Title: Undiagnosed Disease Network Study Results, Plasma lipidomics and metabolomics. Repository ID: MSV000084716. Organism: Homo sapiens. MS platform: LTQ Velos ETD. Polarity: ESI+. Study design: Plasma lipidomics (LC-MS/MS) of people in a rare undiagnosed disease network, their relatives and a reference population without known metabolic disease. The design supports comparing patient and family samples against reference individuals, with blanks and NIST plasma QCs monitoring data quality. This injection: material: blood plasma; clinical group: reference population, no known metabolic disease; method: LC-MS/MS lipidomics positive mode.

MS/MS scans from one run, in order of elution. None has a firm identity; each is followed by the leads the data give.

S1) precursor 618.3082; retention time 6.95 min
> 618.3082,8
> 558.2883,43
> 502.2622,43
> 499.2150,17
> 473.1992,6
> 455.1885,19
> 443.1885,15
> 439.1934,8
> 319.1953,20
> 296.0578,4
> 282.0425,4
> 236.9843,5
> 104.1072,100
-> Mass differences fit C2H4O2 to 558.2883. By mass alone: 104.1072 C5H14NO+. Possible markers: 104.1072 (choline). Candidate ion formulas, none certain: C33H48NO8S+ (score 0.09, explains 94%).

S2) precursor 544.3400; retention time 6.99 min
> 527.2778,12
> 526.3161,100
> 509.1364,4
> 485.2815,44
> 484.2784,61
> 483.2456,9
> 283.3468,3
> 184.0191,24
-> Composition C28H51NO7P+; not identified further. A better scan would help confirm this. Some main peaks are unassigned, so the spectrum may be mixed.

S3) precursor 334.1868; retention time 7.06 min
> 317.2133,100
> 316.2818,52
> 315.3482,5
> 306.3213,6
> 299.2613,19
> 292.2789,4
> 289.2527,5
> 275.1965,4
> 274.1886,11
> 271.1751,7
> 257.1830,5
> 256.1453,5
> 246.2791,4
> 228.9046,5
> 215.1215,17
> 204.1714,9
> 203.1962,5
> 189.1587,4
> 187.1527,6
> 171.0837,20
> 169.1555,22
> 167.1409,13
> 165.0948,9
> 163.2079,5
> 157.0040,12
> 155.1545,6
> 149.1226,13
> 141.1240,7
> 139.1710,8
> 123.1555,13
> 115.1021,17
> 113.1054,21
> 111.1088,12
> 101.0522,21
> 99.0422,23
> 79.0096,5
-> Ion formula probably C15H28NO7+. A better scan would help confirm this.

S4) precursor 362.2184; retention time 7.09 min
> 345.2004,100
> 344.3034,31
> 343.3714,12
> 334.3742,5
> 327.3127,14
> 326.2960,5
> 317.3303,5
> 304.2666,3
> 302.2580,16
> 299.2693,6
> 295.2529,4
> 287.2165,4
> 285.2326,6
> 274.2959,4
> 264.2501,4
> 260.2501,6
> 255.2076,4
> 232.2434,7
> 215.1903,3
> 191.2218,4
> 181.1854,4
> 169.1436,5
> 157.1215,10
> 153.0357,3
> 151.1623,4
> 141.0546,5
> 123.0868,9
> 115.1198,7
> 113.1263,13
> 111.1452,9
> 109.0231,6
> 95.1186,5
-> Composition C17H32NO7+; not identified further. A better scan would help confirm this.

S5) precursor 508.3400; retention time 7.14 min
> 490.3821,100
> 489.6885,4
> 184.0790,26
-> Ion formula probably C25H51NO7P+. A better scan would help confirm this. Some main peaks are unassigned, so the spectrum may be mixed.

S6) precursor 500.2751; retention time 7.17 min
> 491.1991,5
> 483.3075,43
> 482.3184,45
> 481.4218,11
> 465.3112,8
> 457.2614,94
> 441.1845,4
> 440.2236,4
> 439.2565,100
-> Composition C23H44NNaO7P+; not identified further. A better scan would help confirm this.

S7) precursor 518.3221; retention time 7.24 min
> 518.3231,22 C24H50NNaO7P+ (precursor)
> 459.2496,100 C21H41NaO7P+ loss of C3H9N
> 335.2564,3
> 313.2746,73 C19H37O3+
> 146.9822,100 C2H5NaO4P+
-> Tentatively the lipid LPC 16:0 (C24H50NO7P, [M+Na]+).

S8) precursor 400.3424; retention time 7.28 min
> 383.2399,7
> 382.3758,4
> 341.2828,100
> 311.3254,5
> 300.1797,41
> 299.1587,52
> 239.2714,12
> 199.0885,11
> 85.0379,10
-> Composition C23H46NO4+; not identified further. A better scan would help confirm this.

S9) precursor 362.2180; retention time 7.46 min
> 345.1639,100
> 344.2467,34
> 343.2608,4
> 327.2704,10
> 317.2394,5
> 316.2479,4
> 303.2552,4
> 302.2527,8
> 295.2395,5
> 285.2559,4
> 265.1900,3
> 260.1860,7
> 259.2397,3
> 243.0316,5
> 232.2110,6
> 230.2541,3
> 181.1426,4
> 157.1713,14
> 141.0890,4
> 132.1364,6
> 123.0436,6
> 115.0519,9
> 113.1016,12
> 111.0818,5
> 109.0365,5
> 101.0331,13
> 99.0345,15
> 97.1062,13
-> Composition C17H32NO7+; not identified further. A better scan would help confirm this. Some main peaks are unassigned, so the spectrum may be mixed.

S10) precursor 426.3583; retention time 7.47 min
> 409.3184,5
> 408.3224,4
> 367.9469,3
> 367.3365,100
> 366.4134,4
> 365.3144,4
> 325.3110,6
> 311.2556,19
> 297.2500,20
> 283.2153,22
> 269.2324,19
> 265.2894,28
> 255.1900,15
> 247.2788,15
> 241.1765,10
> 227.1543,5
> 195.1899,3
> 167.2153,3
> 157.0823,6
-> Composition C25H48NO4+; not identified further. A better scan would help confirm this.

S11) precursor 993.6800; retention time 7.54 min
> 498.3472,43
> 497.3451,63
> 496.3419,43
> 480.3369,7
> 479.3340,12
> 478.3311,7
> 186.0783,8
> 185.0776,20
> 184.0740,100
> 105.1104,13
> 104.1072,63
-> Ion formula probably C48H101N2O14P2+. The selected precursor is its M+2 isotope peak.

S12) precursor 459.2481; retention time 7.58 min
> 459.2496,100 C21H41NaO7P+ (precursor)
> 415.2233,3
> 313.2747,20 C19H37O3+ loss of C2H4NaO4P
> 146.9822,25 C2H5NaO4P+
-> Tentatively C=COP(=O)(O)OCC(O)COC(=O)CCCCCCCCCCCCCCC or a related isomer (C21H41O7P, [M+Na]+). Class: Glycerophospholipids.
Possible structures for C21H41O7P [M+Na]+ (probability): C=COP(=O)(O)OCC(O)COC(=O)CCCCCCCCCCCCCCC: 25% | CCCCCCCCCCCCCCCC(=O)OCC(O)COP1(=O)OCCO1 (in silico): 10% | none of these: 65%

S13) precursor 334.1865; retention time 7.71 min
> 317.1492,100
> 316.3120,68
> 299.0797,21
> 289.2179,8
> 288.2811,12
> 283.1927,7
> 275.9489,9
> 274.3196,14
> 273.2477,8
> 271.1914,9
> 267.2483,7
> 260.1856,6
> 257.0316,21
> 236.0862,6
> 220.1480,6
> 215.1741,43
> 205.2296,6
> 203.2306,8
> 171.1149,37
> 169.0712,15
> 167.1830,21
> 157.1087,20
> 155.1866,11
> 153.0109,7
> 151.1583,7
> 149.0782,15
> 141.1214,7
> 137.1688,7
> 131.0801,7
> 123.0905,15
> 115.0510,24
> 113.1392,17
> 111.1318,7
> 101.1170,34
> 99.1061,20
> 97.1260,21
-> Ion formula probably C15H28NO7+. A better scan would help confirm this.

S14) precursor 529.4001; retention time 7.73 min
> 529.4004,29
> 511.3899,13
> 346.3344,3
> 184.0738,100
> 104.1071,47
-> Mass differences fit H2O to 511.3899. Candidate ion formulas, none certain: C32H53N2O4+ (score 0.86, explains 90%); C25H58N2O7P+ (score 0.12, explains 100%). The first would be C32H52N2O4 as [M+H]+. Assuming C32H53N2O4+: fragment formulas: 511.3899 C32H51N2O3+, 104.1071 C5H14NO+.

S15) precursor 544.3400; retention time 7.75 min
> 544.3392,19 C26H52NNaO7P+ (precursor)
> 485.2656,100 C23H43NaO7P+ loss of C3H9N
> 146.9823,4 C2H5NaO4P+
> 104.1072,43 C5H14NO+
-> Likely the lipid LPC 18:1 (C26H52NO7P, [M+Na]+). This ion alone may not settle the call.

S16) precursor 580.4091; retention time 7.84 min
> 525.1751,10
> 518.3191,9
> 441.2430,6
> 393.0876,12
> 373.2258,9
> 356.2211,44
> 355.2160,100
> 230.9872,6
> 184.0739,87 C5H15NO4P+
> 165.1272,9 C11H17O+
> 155.1052,5
> 147.1177,9 C11H15+
> 137.0975,8
> 130.1007,5
> 123.1173,7 C9H15+
> 123.0807,13 C8H11O+
> 122.0811,6 C4H12NO3+
> 115.0752,7 C6H11O2+
> 113.0599,9 C6H9O2+
> 109.1018,15 C8H13+
> 109.0656,6 C7H9O+
> 104.1069,15 C5H14NO+
> 101.0594,14 C5H9O2+
> 100.8915,6
> 99.0443,16 C5H7O2+
> 97.0648,23 C6H9O+
> 95.0856,13 C7H11+
> 95.0079,6
-> Ion formula probably C28H59N3O7P+. A better scan would help confirm this.
